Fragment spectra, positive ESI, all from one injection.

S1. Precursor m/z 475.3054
123.1165 (rel. int. 6) "C9H15+"
131.0842 (rel. int. 7)
173.1324 (rel. int. 100) "C13H17+"
174.1357 (rel. int. 24)
185.0822 (rel. int. 9)
185.1343 (rel. int. 23)
221.1543 (rel. int. 6) "C14H21O2+"
241.1923 (rel. int. 19)
255.2098 (rel. int. 6) "C19H27+"
327.2325 (rel. int. 17) "C22H31O2+"
ID: Likely formula C28H42O6 ([M+H]+, ion C28H43O6+). A better scan would help confirm this. Estimated probability 0.83. Retention time: 7.3 min.
Candidates for C28H42O6 [M+H]+, with the chance of each: Ambruticin, CCC1OC(C(C)=CC(C)C=CC2C(C)C2C=CC2OC(CC(=O)O)CC(O)C2O)CC=C1C, p=0.38; something else, p=0.62

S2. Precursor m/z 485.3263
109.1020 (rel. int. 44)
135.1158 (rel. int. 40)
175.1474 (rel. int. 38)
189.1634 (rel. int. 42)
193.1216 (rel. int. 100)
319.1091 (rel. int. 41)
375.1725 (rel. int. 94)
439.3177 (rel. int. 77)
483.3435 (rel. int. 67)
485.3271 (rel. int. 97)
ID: The ion is C30H45O5+. Retention time: 6.9 min.

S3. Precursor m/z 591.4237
95.0515 (rel. int. 8)
135.0827 (rel. int. 7)
177.0905 (rel. int. 7) "C11H13O2+"
223.0951 (rel. int. 8) "C12H15O4+"
411.3605 (rel. int. 100) "C29H47O+"
412.3640 (rel. int. 34)
532.2665 (rel. int. 11)
533.3226 (rel. int. 6)
534.3400 (rel. int. 12)
589.4220 (rel. int. 16)
ID: Best ion formula, uncertain: C35H59O7+. Estimated probability 0.84. Retention time: 7.3 min.

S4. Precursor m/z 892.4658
310.2214 (rel. int. 7) "C14H32NO6+"
338.2137 (rel. int. 19)
356.2172 (rel. int. 8)
398.2302 (rel. int. 10)
476.2652 (rel. int. 7) "C26H38NO7+"
712.4167 (rel. int. 7)
720.3116 (rel. int. 8)
832.4459 (rel. int. 26)
833.4368 (rel. int. 12)
892.4635 (rel. int. 100) "precursor"
ID: Best ion formula, uncertain: C44H71NNaO16+. A better scan would help confirm this. Estimated probability 0.81. Retention time: 7.1 min.

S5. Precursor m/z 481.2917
133.1015 (rel. int. 4) "C10H13+"
149.1026 (rel. int. 2)
149.1364 (rel. int. 2)
175.1504 (rel. int. 2)
189.1612 (rel. int. 2)
355.2250 (rel. int. 64)
356.2250 (rel. int. 13)
357.2337 (rel. int. 2)
479.3455 (rel. int. 3)
481.2935 (rel. int. 100) "precursor"
ID: Likely formula C28H42O5 ([M+Na]+, ion C28H42NaO5+). A better scan would help confirm this. Estimated probability 0.78. Retention time: 7.3 min.
Candidates for C28H42O5 [M+Na]+, with the chance of each: Chaxine B, CC(C)C(C)C=CC(C)C1CCC2C(=CC(=O)OC3(C)CCC(O)CC3=O)C(=O)CCC21C, p=0.29; CC(C)C(C)C=CC(C)C1CCC2C(=CC(=O)OC3CCC(C)(O)C(=O)C3)C(=O)CCC21C, p=0.04; something else, p=0.67

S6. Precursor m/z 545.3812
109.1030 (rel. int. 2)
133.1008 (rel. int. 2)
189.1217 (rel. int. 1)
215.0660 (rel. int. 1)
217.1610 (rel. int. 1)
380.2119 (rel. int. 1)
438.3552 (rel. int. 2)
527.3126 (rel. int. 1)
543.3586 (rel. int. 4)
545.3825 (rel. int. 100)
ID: Best ion formula, uncertain: C33H53O6+. A better scan would help confirm this. Retention time: 7.1 min.

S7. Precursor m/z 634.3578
214.1593 (rel. int. 15) "C15H20N+"
233.1519 (rel. int. 16) "C13H22NaO2+"
242.1562 (rel. int. 10)
260.1639 (rel. int. 52) "C16H22NO2+"
278.1740 (rel. int. 40) "C16H24NO3+"
462.2014 (rel. int. 15)
514.3134 (rel. int. 13)
574.3323 (rel. int. 39) "C30H49NNaO8+"
575.3383 (rel. int. 13)
634.3533 (rel. int. 100) "precursor"
ID: Best ion formula, uncertain: C32H53NNaO10+. Estimated probability 0.56. Retention time: 7.0 min.

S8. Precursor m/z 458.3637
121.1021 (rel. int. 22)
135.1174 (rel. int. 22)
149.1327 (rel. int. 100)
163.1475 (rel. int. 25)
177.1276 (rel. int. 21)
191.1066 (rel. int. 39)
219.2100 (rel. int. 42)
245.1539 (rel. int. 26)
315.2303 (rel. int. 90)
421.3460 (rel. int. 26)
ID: Low-mass fragments fit 163.1475 C12H19+, 149.1327 C11H17+, 135.1174 C10H15+. Ranked ion formulas (unconfirmed): C29H48NO3+, score 0.41. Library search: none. Retention time: 7.3 min.

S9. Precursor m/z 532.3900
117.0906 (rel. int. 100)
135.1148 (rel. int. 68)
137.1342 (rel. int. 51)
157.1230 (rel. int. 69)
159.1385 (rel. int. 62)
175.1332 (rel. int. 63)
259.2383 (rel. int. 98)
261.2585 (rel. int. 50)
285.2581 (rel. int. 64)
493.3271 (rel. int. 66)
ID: Low-mass fragments fit 159.1385 C9H19O2+, 157.1230 C9H17O2+. Formula: undetermined. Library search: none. Retention time: 7.2 min.

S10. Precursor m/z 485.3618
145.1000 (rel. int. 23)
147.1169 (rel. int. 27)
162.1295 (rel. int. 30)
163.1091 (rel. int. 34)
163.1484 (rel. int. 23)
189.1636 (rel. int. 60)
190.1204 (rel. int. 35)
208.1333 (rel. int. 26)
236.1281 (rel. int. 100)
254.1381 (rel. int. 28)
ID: Best ion formula, uncertain: C31H49O4+. Much of the strong signal is not assigned to this ion. Retention time: 7.6 min.

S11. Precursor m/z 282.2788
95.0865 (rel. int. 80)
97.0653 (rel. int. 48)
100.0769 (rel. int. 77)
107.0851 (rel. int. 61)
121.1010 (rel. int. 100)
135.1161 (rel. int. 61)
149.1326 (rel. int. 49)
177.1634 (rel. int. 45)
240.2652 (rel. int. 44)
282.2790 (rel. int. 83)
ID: The ion is C18H36NO+. A better scan would help confirm this. Retention time: 7.3 min.

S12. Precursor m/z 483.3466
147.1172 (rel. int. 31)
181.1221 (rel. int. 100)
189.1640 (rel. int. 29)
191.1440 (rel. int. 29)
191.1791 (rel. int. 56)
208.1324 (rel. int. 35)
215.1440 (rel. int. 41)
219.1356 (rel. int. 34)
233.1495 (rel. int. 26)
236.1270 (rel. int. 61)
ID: The ion is C31H47O4+. Retention time: 7.5 min.

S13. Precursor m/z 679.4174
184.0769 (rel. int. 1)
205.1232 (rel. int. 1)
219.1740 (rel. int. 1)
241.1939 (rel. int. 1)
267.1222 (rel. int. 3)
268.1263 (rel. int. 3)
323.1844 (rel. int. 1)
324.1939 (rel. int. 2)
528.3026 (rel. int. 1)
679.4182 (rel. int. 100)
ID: Formula: undetermined. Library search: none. Retention time: 7.5 min.

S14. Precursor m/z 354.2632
95.0839 (rel. int. 18)
109.1009 (rel. int. 35) "C8H13+"
119.0862 (rel. int. 27) "C9H11+"
136.1121 (rel. int. 100) "C9H14N+"
137.0953 (rel. int. 31) "C9H13O+"
154.1189 (rel. int. 25)
155.1076 (rel. int. 36)
164.1070 (rel. int. 40) "C10H14NO+"
182.1180 (rel. int. 67) "C10H16NO2+"
200.1250 (rel. int. 63)
ID: The ion is C20H36NO4+. A better scan would help confirm this. Estimated probability 0.94. Retention time: 6.9 min.

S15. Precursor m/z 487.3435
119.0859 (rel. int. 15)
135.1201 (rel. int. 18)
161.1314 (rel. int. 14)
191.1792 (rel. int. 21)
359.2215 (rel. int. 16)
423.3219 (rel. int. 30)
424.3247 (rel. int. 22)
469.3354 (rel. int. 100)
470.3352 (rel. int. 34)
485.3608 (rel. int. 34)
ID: The ion is C30H47O5+. A better scan would help confirm this. Retention time: 7.1 min.

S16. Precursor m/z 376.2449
136.1118 (rel. int. 9) "C9H14N+"
137.0983 (rel. int. 3)
155.1087 (rel. int. 5)
164.1068 (rel. int. 4) "C10H14NO+"
182.1123 (rel. int. 3)
204.0995 (rel. int. 12) "C10H15NNaO2+"
264.1194 (rel. int. 27) "C12H19NNaO4+"
265.1227 (rel. int. 5)
316.2231 (rel. int. 13) "C18H31NNaO2+"
376.2434 (rel. int. 100) "precursor"
ID: Best ion formula, uncertain: C20H35NNaO4+. Estimated probability 0.80. Retention time: 6.9 min.

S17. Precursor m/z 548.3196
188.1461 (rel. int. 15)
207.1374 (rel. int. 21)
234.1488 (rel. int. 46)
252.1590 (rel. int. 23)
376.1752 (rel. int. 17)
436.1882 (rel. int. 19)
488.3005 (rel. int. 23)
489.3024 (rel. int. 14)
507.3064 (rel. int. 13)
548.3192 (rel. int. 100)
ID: The ion is C28H47NNaO8+. A better scan would help confirm this. Retention time: 6.9 min.

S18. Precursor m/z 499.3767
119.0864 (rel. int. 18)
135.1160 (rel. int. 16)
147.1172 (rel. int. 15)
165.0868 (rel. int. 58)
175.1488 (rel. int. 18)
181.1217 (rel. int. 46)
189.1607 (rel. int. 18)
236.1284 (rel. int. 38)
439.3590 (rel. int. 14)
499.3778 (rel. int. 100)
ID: Best ion formula, uncertain: C32H51O4+. Retention time: 7.5 min.

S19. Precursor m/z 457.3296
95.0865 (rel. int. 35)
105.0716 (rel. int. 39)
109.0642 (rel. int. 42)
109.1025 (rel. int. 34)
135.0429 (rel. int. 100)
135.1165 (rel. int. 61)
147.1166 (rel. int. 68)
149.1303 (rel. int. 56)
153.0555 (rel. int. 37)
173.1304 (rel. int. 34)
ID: Best ion formula, uncertain: C29H45O4+. Retention time: 7.1 min.

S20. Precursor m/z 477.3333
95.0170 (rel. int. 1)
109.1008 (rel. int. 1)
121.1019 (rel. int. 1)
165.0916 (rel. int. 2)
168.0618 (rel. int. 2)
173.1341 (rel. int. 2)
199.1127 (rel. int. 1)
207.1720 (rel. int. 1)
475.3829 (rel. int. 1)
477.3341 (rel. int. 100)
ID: Best ion formula, uncertain: C30H46NaO3+. A better scan would help confirm this. Retention time: 7.4 min.

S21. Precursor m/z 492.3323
139.0759 (rel. int. 20) "C8H11O2+"
167.0695 (rel. int. 12) "C9H11O3+"
173.1322 (rel. int. 100) "C13H17+"
174.1368 (rel. int. 7)
177.0906 (rel. int. 16) "C11H13O2+"
185.0822 (rel. int. 19)
185.1332 (rel. int. 15) "C14H17+"
186.0835 (rel. int. 10)
255.2066 (rel. int. 9)
429.3389 (rel. int. 7)
ID: Best ion formula, uncertain: C28H46NO6+. Estimated probability 0.60. Retention time: 7.3 min.

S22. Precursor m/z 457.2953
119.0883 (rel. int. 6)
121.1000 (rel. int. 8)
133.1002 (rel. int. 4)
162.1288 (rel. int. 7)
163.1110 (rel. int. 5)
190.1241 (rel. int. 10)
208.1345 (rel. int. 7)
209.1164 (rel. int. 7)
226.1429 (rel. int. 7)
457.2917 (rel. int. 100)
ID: Best ion formula, uncertain: C28H41O5+. Retention time: 7.0 min.

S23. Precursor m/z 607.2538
475.2088 (rel. int. 6)
519.2387 (rel. int. 9) "C32H31N4O3+"
520.2463 (rel. int. 9)
531.2484 (rel. int. 6)
547.2353 (rel. int. 100) "C33H31N4O4+"
548.2418 (rel. int. 18)
579.2567 (rel. int. 11) "C34H35N4O5+"
580.2588 (rel. int. 7)
605.2371 (rel. int. 6)
607.2548 (rel. int. 59) "precursor"
ID: Best ion formula, uncertain: C35H35N4O6+. Estimated probability 0.83. Retention time: 7.1 min.

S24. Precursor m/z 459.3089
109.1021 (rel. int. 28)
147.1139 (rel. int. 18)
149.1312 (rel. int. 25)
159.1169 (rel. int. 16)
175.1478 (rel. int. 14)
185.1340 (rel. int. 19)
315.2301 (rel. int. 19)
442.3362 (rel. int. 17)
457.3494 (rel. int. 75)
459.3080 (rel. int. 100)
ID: The ion is C28H43O5+. A better scan would help confirm this. Retention time: 7.3 min.

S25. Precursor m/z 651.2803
461.2303 (rel. int. 2)
505.2199 (rel. int. 1) "C30H33O7+"
533.2549 (rel. int. 3)
575.2700 (rel. int. 1)
591.2594 (rel. int. 10) "C35H35N4O5+"
592.2586 (rel. int. 3) "C36H36N2O6+•"
593.2760 (rel. int. 22) "C35H37N4O5+"
594.2800 (rel. int. 8)
595.2820 (rel. int. 2)
651.2802 (rel. int. 100) "precursor"
ID: Best ion formula, uncertain: C37H39N4O7+. A better scan would help confirm this. Estimated probability 0.79. Retention time: 7.6 min.

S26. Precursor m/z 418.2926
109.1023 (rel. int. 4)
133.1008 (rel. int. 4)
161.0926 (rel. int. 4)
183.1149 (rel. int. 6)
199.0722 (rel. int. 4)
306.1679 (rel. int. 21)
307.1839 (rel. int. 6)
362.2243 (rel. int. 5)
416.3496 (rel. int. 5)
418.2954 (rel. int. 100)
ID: Low-mass fragments fit 133.1008 C10H13+. Formula: undetermined. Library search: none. Retention time: 7.6 min.

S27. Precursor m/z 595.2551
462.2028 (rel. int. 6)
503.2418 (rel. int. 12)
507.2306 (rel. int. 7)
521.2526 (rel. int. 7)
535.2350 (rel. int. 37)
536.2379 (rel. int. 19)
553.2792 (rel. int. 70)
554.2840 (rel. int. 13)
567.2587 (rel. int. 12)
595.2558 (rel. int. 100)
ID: Likely formula C34H34N4O6 ([M+H]+, ion C34H35N4O6+). Retention time: 7.0 min.

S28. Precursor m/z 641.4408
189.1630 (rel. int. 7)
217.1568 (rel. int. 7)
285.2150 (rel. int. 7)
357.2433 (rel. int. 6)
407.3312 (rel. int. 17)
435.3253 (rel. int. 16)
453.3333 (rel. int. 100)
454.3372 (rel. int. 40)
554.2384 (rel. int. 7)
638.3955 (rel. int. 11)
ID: The ion is C39H61O7+. A better scan would help confirm this. Retention time: 7.1 min.

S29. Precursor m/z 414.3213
102.0559 (rel. int. 45)
126.0571 (rel. int. 11)
154.0516 (rel. int. 18)
162.0764 (rel. int. 18) "C6H12NO4+"
172.0604 (rel. int. 100) "C7H10NO4+"
173.0618 (rel. int. 11)
190.0720 (rel. int. 12)
214.1778 (rel. int. 18)
215.1847 (rel. int. 8)
284.1856 (rel. int. 7) "C15H26NO4+"
ID: Best ion formula, uncertain: C23H44NO5+. A better scan would help confirm this. Estimated probability 0.84. Retention time: 7.5 min.

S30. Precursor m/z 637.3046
147.1155 (rel. int. 9)
337.0235 (rel. int. 46) "C11H15O8P2+"
393.0862 (rel. int. 53) "C15H23O8P2+"
394.0877 (rel. int. 8)
469.1168 (rel. int. 11) "C21H27O8P2+"
525.1799 (rel. int. 45) "C25H35O8P2+"
526.1810 (rel. int. 16)
581.2422 (rel. int. 100) "C29H43O8P2+"
582.2462 (rel. int. 30)
637.3022 (rel. int. 21) "precursor"
ID: Best ion formula, uncertain: C33H51O8P2+. Estimated probability 0.58. Retention time: 7.5 min.
Candidates for C33H50O8P2 [M+H]+, with the chance of each: CC(C)(C)c1ccc(OP2(=O)OCC3(CO2)COP(=O)(Oc2ccc(C(C)(C)C)cc2C(C)(C)C)OC3)c(C(C)(C)C)c1, p=0.47; something else, p=0.53

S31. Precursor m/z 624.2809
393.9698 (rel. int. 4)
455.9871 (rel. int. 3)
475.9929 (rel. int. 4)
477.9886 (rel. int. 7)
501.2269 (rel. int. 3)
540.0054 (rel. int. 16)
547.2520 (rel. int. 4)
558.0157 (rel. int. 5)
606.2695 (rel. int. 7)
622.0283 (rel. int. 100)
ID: Best ion formula, uncertain: C35H38N5O6+. Another ion of the same compound would help confirm this. Much of the strong signal is not assigned to this ion. Retention time: 7.0 min.

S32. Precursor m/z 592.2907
460.2209 (rel. int. 4)
461.2278 (rel. int. 5)
473.2305 (rel. int. 6)
487.2760 (rel. int. 4) "C34H35N2O+"
532.2693 (rel. int. 100) "C33H34N5O2+"
533.2742 (rel. int. 35)
534.2776 (rel. int. 5)
551.2712 (rel. int. 5)
560.2632 (rel. int. 16) "C34H34N5O3+"
592.2906 (rel. int. 28) "precursor"
ID: Likely formula C35H37N5O4 ([M+H]+, ion C35H38N5O4+). Estimated probability 0.70. Retention time: 7.2 min.

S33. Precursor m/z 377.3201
107.0872 (rel. int. 6)
149.1311 (rel. int. 13)
157.1016 (rel. int. 100) "C12H13+"
158.1057 (rel. int. 14)
159.1166 (rel. int. 59) "C12H15+"
160.1182 (rel. int. 9)
171.1180 (rel. int. 7)
211.1475 (rel. int. 10) "C16H19+"
251.1802 (rel. int. 9) "C19H23+"
377.3199 (rel. int. 39) "precursor"
ID: Best ion formula, uncertain: C28H41+. Estimated probability 0.75. Retention time: 7.2 min.

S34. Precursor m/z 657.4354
149.0592 (rel. int. 8) "C9H9O2+"
163.1117 (rel. int. 16) "C11H15O+"
219.1743 (rel. int. 14) "C15H23O+"
267.1225 (rel. int. 100) "C14H19O5+"
268.1259 (rel. int. 15)
323.1847 (rel. int. 99) "C18H27O5+"
324.1895 (rel. int. 19)
415.1744 (rel. int. 27) "C23H27O7+"
471.2367 (rel. int. 18) "C27H35O7+"
527.2995 (rel. int. 18) "C31H43O7+"
ID: Tentatively CC(C)(C)c1cc(CCC(=O)OCC(CO)(CO)COC(=O)CCc2cc(C(C)(C)C)c(O)c(C(C)(C)C)c2)cc(C(C)(C)C)c1O (C39H60O8, [M+H]+). Estimated probability 0.65. Retention time: 7.4 min.
Candidates for C39H60O8 [M+H]+, with the chance of each: CC(C)(C)c1cc(CCC(=O)OCC(CO)(CO)COC(=O)CCc2cc(C(C)(C)C)c(O)c(C(C)(C)C)c2)cc(C(C)(C)C)c1O, p=0.65; CC(C)(C)c1cc(CCC(=O)OCC(C)(COC(=O)CCc2cc(C(C)(C)C)c(O)c(C(C)(C)C)c2)C(O)O)cc(C(C)(C)C)c1O, p=0.07; something else, p=0.28

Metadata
Species: Atta texana
MS platform: maXis
Study design: A laboratory Atta texana fungus garden fed maple leaves was deconstructed into maple leaves, four fungus garden layers (A to D, top to bottom) and three trash locations (top, middle, bottom). Extracts were profiled by LC-MS/MS to map how molecules change as plant material passes through the garden.
This injection: material: fungus garden; setting: fungus garden layer C; method: C18 reversed phase LC, maXis Q-TOF, ESI positive; extract: dichloromethane-methanol (2:1)
Data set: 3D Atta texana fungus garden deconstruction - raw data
